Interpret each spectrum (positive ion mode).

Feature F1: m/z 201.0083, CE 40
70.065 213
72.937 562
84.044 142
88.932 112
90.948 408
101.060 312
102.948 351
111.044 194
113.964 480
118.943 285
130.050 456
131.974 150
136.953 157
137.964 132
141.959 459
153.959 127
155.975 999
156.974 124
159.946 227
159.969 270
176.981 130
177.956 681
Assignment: Reads as inorganic or metal-containing ion. The spectrum may be mixed. It comes off at 179 s.

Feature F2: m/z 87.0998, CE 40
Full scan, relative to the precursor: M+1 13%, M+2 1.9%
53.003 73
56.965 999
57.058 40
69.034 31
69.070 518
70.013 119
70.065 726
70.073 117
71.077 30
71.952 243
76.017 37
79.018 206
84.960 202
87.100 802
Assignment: Formula: undetermined. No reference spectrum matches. It comes off at 179 s.

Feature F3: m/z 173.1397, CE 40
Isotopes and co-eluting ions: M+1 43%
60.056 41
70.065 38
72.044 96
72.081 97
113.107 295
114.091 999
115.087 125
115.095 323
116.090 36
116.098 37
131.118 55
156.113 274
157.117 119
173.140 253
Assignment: Precursor loses NH3 to 156.113. Fragments with one fitting formula: 156.113 C7H14N3O+, 131.118 C6H15N2O+, 115.087 C5H11N2O+, 114.091 C6H12NO+, 113.107 C6H13N2+, 72.081 C4H10N+, 72.044 C3H6NO+. Formula: undetermined. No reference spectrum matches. It comes off at 180 s.

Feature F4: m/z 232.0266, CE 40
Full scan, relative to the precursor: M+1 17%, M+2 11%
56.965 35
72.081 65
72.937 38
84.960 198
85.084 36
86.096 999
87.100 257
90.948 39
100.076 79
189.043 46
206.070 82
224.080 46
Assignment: Formula: undetermined. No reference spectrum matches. It comes off at 182 s.

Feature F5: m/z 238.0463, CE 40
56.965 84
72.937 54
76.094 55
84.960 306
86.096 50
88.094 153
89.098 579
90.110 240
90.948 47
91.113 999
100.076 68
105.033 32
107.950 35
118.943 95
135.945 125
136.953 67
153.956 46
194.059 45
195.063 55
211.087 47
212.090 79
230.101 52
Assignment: Fragments with one fitting formula: 100.076 C5H10NO+, 86.096 C5H12N+. Formula: undetermined. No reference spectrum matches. It comes off at 182 s.

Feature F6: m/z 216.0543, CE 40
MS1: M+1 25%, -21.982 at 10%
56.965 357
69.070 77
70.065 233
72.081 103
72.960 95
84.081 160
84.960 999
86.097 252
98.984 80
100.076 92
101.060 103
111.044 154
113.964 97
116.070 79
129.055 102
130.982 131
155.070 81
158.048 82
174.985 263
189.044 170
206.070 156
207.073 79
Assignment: Precursor loses HCN to 189.044. Fragments with one fitting formula: 155.070 C8H11O3+, 111.044 C6H7O2+, 101.060 C5H9O2+, 100.076 C5H10NO+, 84.081 C5H10N+, 72.081 C4H10N+, 70.065 C4H8N+, 69.070 C5H9+. Formula: undetermined. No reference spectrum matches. It comes off at 182 s.

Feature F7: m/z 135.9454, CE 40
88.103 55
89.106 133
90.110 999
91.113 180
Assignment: Likely iron adduct ion: FeCH4O4+. This scan alone may not settle the call. The spectrum may be mixed. It comes off at 183 s.

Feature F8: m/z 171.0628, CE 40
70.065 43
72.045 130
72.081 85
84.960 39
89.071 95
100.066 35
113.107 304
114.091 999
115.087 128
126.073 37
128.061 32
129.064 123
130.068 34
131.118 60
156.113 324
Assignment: Best ion formula, uncertain: C6H12NaO4+. The call may need more than this one scan. Much of the strong signal is not assigned to this ion. The spectrum may be mixed. It comes off at 183 s.

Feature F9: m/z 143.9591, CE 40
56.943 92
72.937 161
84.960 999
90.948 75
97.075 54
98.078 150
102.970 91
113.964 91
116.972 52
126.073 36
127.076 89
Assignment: Reads as inorganic or metal-containing ion. The spectrum may be mixed. It comes off at 184 s.

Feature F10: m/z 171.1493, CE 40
72.044 114 C3H6NO+ (C6H13N lost)
72.081 81 C4H10N+ (C5H9NO lost)
84.960 31
89.071 65 C3H9N2O+ (C6H10 lost)
100.066 88
101.069 43
113.107 296 C6H13N2+ (C3H6O lost)
114.091 999 C6H12NO+ (C3H7N lost)
115.086 129 C5H11N2O+ (C4H8 lost)
125.069 36
126.073 119
128.061 73
129.064 317
130.068 97
131.118 65 C6H15N2O+ (C3H4 lost)
155.071 41
156.113 345
171.149 58 precursor
Assignment: Ion C9H19N2O+, likely [M+H]+ of C9H18N2O; structure open. The spectrum may be mixed. It comes off at 184 s.
Chance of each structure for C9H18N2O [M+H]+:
- N-[4-(prop-2-enylamino)butyl]acetamide, C=CCNCCCCNC(C)=O (8%)
- N-[4-(prop-1-en-2-ylamino)butyl]acetamide, C=C(C)NCCCCNC(C)=O (5%)
- something else (87%)

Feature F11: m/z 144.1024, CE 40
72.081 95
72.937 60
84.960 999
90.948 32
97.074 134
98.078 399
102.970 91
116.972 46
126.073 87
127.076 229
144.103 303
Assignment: Best ion formula, uncertain: C7H14NO2+. May be an in-source fragment. Much of the strong signal is not assigned to this ion. The spectrum may be mixed. It comes off at 184 s.

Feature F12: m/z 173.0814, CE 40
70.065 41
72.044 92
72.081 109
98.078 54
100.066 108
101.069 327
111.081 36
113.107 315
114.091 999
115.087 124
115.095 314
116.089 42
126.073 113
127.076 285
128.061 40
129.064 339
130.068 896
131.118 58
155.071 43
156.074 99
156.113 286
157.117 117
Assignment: Fragments with one fitting formula: 115.087 C5H11N2O+. Formula: undetermined. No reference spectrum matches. The spectrum may be mixed. It comes off at 184 s.

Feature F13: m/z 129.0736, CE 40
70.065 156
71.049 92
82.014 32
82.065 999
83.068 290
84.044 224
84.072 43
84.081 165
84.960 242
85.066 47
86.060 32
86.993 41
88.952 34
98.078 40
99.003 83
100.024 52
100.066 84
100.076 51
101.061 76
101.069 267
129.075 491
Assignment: Ion C6H10NO2+, likely [M+H]+ of C6H9NO2; structure open. What was isolated is the M+1 isotope of that ion. The spectrum may be mixed. It comes off at 185 s.

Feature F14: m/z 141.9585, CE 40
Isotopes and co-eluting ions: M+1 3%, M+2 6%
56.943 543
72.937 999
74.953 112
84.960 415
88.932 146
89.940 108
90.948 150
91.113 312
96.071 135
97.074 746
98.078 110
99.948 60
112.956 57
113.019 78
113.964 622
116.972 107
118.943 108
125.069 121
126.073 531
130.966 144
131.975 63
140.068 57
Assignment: Precursor loses CO to 113.964. Formula: undetermined. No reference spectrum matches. It comes off at 185 s.

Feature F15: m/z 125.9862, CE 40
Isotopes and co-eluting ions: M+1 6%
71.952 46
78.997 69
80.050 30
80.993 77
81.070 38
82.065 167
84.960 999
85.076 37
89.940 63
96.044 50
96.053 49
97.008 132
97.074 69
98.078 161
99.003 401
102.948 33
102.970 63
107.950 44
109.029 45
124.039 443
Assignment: Formula: undetermined. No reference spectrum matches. It comes off at 185 s.

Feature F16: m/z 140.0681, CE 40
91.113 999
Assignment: Composition C5H11NNaO2+; not identified further. Another ion of the same compound would help confirm this. Much of the strong signal is not assigned to this ion. The spectrum may be mixed. It comes off at 186 s.

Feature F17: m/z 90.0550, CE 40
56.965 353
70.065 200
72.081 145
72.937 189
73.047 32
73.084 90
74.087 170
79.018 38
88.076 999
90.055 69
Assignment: Formula: undetermined. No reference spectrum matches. The spectrum may be mixed. It comes off at 186 s.

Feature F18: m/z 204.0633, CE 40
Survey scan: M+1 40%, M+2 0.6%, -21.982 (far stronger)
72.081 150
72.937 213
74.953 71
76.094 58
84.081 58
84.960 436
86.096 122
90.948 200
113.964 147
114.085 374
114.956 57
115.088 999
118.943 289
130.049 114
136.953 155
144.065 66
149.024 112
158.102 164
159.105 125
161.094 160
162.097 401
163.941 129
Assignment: Fragments with one fitting formula: 130.049 C5H8NO3+, 84.081 C5H10N+. Formula: undetermined. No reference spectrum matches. It comes off at 187 s.

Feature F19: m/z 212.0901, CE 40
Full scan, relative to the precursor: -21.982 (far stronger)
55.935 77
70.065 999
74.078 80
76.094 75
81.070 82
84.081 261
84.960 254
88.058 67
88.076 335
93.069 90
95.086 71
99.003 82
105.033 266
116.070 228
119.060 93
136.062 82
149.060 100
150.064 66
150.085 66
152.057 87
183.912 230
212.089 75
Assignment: Fragments with one fitting formula: 136.062 C5H6N5+, 119.060 C7H7N2+, 116.070 C5H10NO2+, 93.069 C7H9+, 88.076 C4H10NO+, 84.081 C5H10N+, 81.070 C6H9+, 70.065 C4H8N+. Formula: undetermined. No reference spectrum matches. It comes off at 187 s.

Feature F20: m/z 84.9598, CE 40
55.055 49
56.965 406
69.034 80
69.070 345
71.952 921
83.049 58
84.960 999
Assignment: Precursor loses CO to 56.965. Formula: undetermined. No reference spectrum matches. The spectrum may be mixed. It comes off at 187 s.

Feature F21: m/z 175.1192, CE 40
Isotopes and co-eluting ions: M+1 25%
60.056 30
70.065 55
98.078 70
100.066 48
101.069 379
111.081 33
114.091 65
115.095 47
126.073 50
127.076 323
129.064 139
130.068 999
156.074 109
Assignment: Fragments with one fitting formula: 114.091 C6H12NO+, 70.065 C4H8N+. Formula: undetermined. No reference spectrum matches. It comes off at 187 s.

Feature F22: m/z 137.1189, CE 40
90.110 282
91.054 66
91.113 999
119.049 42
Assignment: Precursor loses CH2O2 to 91.113. Formula: undetermined. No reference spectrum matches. It comes off at 187 s.

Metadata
Sample origin: Caenorhabditis elegans
Extract: Unfractionated
Treatment: heat shock
Method: positive mode
Title: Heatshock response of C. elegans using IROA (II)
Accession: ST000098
